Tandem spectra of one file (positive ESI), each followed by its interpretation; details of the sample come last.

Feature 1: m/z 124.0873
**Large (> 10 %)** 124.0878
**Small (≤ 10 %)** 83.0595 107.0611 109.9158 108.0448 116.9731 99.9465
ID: Ion formula C6H10N3+; adduct and structure open. This scan alone may not settle the call. Observed at 429 s.

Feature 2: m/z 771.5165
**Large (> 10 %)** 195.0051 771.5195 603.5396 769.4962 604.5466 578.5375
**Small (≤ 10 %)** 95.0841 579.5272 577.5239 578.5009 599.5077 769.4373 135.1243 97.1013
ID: Likely formula C40H77O10P ([M+Na]+, ion C40H77NaO10P+). Likely class: Glycerophospholipids. Observed at 435 s.
Annotated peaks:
  m/z 97.1013 C7H13+
  m/z 577.5239 C37H69O4+ (C3H8NaO6P lost)
  m/z 599.5077 C39H67O4+ (CH10NaO6P lost)
  m/z 603.5396 C39H71O4+ (CH6NaO6P lost)
  m/z 771.5195 C40H77NaO10P+ (precursor)

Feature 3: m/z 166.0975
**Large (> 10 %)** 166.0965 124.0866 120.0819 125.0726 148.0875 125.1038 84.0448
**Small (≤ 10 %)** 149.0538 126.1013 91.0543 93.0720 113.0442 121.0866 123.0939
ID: Precursor loses H2O to 148.0875, C2H2O to 124.0866. Formula candidates: C8H12N3O+ (score 0.84, explains 50%). Top candidate: [M+H]+ of C8H11N3O. Assuming C8H12N3O+: peaks explained: 148.0875 C8H10N3+, 124.0866 C6H10N3+, 91.0543 C7H7+, 84.0448 C4H6NO+. Observed at 435 s.

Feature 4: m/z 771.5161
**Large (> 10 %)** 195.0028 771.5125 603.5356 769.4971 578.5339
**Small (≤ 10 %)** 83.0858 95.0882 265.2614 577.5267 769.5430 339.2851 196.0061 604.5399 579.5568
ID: Ion formula probably C40H77NaO10P+. Observed at 435 s.
Annotated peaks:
  m/z 83.0858 C6H11+
  m/z 195.0028 C3H9NaO6P+
  m/z 771.5125 C40H77NaO10P+ (precursor)

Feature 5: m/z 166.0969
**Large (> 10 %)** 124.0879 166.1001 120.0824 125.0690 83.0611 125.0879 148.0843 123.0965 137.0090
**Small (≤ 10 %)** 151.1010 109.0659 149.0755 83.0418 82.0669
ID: Fragments with one fitting formula: 109.0659 C7H9O+, 83.0611 C4H7N2+. Observed at 436 s.

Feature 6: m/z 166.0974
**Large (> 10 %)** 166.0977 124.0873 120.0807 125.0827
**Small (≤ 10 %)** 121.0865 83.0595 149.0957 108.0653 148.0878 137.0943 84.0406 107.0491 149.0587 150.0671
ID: Likely formula C8H11N3O ([M+H]+, ion C8H12N3O+). Observed at 437 s.
Annotated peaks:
  m/z 107.0491 C7H7O+ (CH5N3 lost)
  m/z 124.0873 C6H10N3+ (C2H2O lost)
  m/z 148.0878 C8H10N3+ (H2O lost)
  m/z 166.0977 C8H12N3O+ (precursor)

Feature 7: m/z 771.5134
**Large (> 10 %)** 771.5118 195.0034 603.5380 577.5175
**Small (≤ 10 %)** 579.5226 604.5423 769.5048 578.5176 95.0810 194.9544 230.1256 768.5129 81.0730 355.1724
ID: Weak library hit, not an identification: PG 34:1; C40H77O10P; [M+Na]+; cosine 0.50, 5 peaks. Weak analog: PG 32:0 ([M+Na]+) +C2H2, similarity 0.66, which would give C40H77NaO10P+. Observed at 439 s.

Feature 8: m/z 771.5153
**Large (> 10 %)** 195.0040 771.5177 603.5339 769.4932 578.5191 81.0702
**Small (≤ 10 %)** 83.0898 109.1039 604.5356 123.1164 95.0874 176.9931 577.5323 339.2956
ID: Likely formula C40H77O10P ([M+Na]+, ion C40H77NaO10P+). Likely class: Glycerophospholipids. Observed at 442 s.
Annotated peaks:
  m/z 81.0702 C6H9+
  m/z 123.1164 C9H15+
  m/z 176.9931 C3H7NaO5P+
  m/z 195.0040 C3H9NaO6P+
  m/z 771.5177 C40H77NaO10P+ (precursor)

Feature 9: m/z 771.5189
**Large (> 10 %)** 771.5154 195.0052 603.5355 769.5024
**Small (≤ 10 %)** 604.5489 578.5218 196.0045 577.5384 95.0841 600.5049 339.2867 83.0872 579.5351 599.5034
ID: Likely formula C40H77O10P ([M+Na]+, ion C40H77NaO10P+). Likely class: Glycerophospholipids. Observed at 442 s.
Annotated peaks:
  m/z 339.2867 C19H40NaO3+
  m/z 604.5489 C39H72O4+•
  m/z 771.5154 C40H77NaO10P+ (precursor)

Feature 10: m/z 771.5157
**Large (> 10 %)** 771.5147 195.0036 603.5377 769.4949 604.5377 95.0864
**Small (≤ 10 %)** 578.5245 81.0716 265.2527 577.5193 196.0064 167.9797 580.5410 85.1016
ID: Likely formula C40H77O10P ([M+Na]+, ion C40H77NaO10P+). Likely class: Glycerophospholipids. Observed at 444 s.
Annotated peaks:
  m/z 85.1016 C6H13+
  m/z 95.0864 C7H11+
  m/z 195.0036 C3H9NaO6P+
  m/z 771.5147 C40H77NaO10P+ (precursor)

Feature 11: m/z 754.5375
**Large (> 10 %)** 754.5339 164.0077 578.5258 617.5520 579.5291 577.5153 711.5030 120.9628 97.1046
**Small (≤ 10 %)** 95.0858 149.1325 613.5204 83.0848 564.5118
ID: Likely the lipid PE 35:1 (C40H78NO8P, [M+Na]+). Observed at 448 s.
Annotated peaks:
  m/z 83.0848 C6H11+
  m/z 95.0858 C7H11+
  m/z 149.1325 C11H17+
  m/z 613.5204 C38H70NaO4+ (C2H8NO4P lost)
  m/z 617.5520 C38H74NaO4+ (C2H4NO4P lost)
  m/z 754.5339 C40H78NNaO8P+ (precursor)

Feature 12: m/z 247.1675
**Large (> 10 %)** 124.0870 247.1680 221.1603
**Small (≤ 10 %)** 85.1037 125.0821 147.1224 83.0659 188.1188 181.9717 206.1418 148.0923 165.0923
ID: Ion formula probably C12H19N6+. This scan alone may not settle the call. Observed at 449 s.
Annotated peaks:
  m/z 124.0870 C6H10N3+ (C6H9N3 lost)
  m/z 125.0821 C5H9N4+ (C7H10N2 lost)
  m/z 188.1188 C11H14N3+ (CH5N3 lost)
  m/z 206.1418 C10H16N5+ (C2H3N lost)
  m/z 247.1680 C12H19N6+ (precursor)

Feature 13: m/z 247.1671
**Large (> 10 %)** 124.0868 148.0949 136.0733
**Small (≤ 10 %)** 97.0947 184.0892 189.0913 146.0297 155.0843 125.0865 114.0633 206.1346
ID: Ion formula probably C12H19N6+. This scan alone may not settle the call. Observed at 450 s.
Annotated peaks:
  m/z 124.0868 C6H10N3+ (C6H9N3 lost)

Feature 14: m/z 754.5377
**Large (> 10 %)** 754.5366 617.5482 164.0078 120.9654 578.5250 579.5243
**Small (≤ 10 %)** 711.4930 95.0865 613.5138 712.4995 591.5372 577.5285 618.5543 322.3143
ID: Likely the lipid PE 35:1 (C40H78NO8P, [M+Na]+). Observed at 453 s.
Annotated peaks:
  m/z 95.0865 C7H11+
  m/z 617.5482 C38H74NaO4+ (C2H4NO4P lost)
  m/z 711.4930 C38H73NaO8P+ (C2H5N lost)
  m/z 754.5366 C40H78NNaO8P+ (precursor)

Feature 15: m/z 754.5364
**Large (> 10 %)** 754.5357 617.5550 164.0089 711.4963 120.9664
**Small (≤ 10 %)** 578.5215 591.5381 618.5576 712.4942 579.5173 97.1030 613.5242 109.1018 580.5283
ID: Likely the lipid PE 35:1 (C40H78NO8P, [M+Na]+). Observed at 453 s.
Annotated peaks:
  m/z 109.1018 C8H13+
  m/z 164.0089 C2H8NNaO4P+
  m/z 580.5283 C34H71NNaO4+ (C6H7O4P lost)
  m/z 711.4963 C38H73NaO8P+ (C2H5N lost)
  m/z 712.4942 C37H72NNaO8P+ (C3H6 lost)
  m/z 754.5357 C40H78NNaO8P+ (precursor)

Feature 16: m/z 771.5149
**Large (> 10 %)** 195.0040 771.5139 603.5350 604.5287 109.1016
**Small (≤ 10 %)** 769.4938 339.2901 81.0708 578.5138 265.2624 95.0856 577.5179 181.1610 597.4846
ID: Likely formula C40H77O10P ([M+Na]+, ion C40H77NaO10P+). Likely class: Glycerophospholipids. Observed at 454 s.
Annotated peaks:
  m/z 81.0708 C6H9+
  m/z 95.0856 C7H11+
  m/z 109.1016 C8H13+
  m/z 195.0040 C3H9NaO6P+
  m/z 771.5139 C40H77NaO10P+ (precursor)

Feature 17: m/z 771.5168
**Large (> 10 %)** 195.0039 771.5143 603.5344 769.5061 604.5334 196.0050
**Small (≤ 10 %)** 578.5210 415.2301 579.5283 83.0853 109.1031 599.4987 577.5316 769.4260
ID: Likely formula C40H77O10P ([M+Na]+, ion C40H77NaO10P+). Likely class: Glycerophospholipids. Observed at 457 s.
Annotated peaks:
  m/z 83.0853 C6H11+
  m/z 195.0039 C3H9NaO6P+
  m/z 771.5143 C40H77NaO10P+ (precursor)

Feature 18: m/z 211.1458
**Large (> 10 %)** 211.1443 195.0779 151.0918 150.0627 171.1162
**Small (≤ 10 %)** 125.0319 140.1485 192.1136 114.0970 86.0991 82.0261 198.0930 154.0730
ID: Ion formula probably C11H19N2O2+. This scan alone may not settle the call. Observed at 457 s.

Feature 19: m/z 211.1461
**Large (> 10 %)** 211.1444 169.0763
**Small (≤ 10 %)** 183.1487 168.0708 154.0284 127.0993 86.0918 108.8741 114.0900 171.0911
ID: Ion formula C11H19N2O2+; adduct and structure open. This scan alone may not settle the call. Observed at 458 s.

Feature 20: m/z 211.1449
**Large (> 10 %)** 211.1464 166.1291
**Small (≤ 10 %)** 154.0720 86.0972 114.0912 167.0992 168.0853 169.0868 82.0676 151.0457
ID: Likely formula C11H18N2O2 ([M+H]+, ion C11H19N2O2+). Observed at 459 s.

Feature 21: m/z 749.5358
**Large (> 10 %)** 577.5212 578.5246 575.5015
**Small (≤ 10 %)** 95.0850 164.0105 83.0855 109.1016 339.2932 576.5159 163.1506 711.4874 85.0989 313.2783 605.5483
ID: Likely formula C40H77O10P ([M+H]+, ion C40H78O10P+). Likely class: Glycerophospholipids. Observed at 459 s.
Annotated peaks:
  m/z 83.0855 C6H11+
  m/z 95.0850 C7H11+
  m/z 109.1016 C8H13+
  m/z 577.5212 C37H69O4+ (C3H9O6P lost)

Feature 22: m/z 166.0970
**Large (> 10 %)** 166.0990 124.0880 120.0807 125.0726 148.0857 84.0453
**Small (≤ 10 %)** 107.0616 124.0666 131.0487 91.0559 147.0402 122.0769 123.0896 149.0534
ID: Likely formula C8H11N3O ([M+H]+, ion C8H12N3O+). This scan alone may not settle the call. Observed at 468 s.
Annotated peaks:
  m/z 84.0453 C4H6NO+ (C4H6N2 lost)
  m/z 107.0616 C6H7N2+ (C2H5NO lost)
  m/z 124.0880 C6H10N3+ (C2H2O lost)
  m/z 166.0990 C8H12N3O+ (precursor)

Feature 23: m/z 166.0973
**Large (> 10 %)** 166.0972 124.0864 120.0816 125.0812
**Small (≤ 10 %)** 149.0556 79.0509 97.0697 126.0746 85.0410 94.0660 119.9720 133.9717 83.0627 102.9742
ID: Ion formula C8H12N3O+; adduct and structure open. This scan alone may not settle the call. Observed at 469 s.

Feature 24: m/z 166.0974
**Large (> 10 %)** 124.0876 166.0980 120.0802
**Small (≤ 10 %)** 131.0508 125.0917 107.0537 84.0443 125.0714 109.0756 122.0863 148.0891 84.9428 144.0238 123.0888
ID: Likely formula C8H11N3O ([M+H]+, ion C8H12N3O+). This scan alone may not settle the call. Observed at 469 s.
Annotated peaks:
  m/z 84.0443 C4H6NO+ (C4H6N2 lost)
  m/z 109.0756 C6H9N2+ (C2H3NO lost)
  m/z 124.0876 C6H10N3+ (C2H2O lost)
  m/z 125.0714 C6H9N2O+ (C2H3N lost)
  m/z 166.0980 C8H12N3O+ (precursor)

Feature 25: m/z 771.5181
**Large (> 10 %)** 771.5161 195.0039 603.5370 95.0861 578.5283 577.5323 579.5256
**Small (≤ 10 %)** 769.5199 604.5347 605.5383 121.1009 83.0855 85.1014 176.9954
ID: Likely formula C40H77O10P ([M+Na]+, ion C40H77NaO10P+). Likely class: Glycerophospholipids. Observed at 470 s.
Annotated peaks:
  m/z 83.0855 C6H11+
  m/z 85.1014 C6H13+
  m/z 95.0861 C7H11+
  m/z 121.1009 C9H13+
  m/z 195.0039 C3H9NaO6P+
  m/z 771.5161 C40H77NaO10P+ (precursor)

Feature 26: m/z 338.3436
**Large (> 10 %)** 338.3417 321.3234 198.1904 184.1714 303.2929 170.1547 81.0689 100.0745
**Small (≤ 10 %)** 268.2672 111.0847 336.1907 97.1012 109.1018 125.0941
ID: Ion formula C22H44NO+; adduct and structure open. This scan alone may not settle the call. Observed at 475 s.

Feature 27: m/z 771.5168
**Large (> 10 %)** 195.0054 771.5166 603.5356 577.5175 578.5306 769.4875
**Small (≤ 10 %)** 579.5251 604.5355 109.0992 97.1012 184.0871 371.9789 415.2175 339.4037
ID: Likely formula C40H77O10P ([M+Na]+, ion C40H77NaO10P+). Likely class: Glycerophospholipids. Observed at 475 s.
Annotated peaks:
  m/z 97.1012 C7H13+
  m/z 577.5175 C35H70NaO4+ (C5H7O6P lost)
  m/z 771.5166 C40H77NaO10P+ (precursor)

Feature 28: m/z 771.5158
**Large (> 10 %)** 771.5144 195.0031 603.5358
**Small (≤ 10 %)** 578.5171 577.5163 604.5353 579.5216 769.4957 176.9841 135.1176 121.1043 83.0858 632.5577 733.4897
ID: Likely formula C40H77O10P ([M+Na]+, ion C40H77NaO10P+). Likely class: Glycerophospholipids. Observed at 476 s.
Annotated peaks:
  m/z 83.0858 C6H11+
  m/z 135.1176 C10H15+
  m/z 195.0031 C3H9NaO6P+
  m/z 771.5144 C40H77NaO10P+ (precursor)

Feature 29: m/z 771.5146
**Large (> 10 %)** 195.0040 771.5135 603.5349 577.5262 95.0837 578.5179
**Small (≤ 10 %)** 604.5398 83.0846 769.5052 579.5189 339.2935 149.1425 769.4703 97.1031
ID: Likely formula C40H77O10P ([M+Na]+, ion C40H77NaO10P+). Likely class: Glycerophospholipids. Observed at 477 s.
Annotated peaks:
  m/z 195.0040 C3H9NaO6P+
  m/z 771.5135 C40H77NaO10P+ (precursor)

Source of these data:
Species: Escherichia coli
MS platform: maXis 4G
Preparation in this study: Direct injection of untreated culture supernatant (no SPE) on a maXis 4G QTOF mass spectrometer.
Sample metadata: setting: American Gut bloom isolates; extract: untreated, no SPE; material: culture supernatant; method: direct injection, maXis 4G
Study: AMG Bloom Attack untreated supernatant
Tags: bloom, bacteria, cultures
Repository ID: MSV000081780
